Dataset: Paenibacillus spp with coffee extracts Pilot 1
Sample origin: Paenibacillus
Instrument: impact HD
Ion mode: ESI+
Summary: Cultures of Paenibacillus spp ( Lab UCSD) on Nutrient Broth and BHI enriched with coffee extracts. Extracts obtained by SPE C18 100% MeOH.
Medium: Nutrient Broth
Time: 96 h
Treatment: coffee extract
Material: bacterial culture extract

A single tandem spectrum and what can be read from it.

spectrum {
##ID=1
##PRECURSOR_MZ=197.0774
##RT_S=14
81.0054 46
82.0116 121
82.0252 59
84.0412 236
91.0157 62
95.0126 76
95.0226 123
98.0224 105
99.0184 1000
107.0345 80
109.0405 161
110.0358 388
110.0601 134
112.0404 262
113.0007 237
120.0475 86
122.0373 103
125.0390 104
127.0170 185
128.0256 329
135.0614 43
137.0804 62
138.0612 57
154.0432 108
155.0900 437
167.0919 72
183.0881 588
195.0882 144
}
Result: Formula: undetermined. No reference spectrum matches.
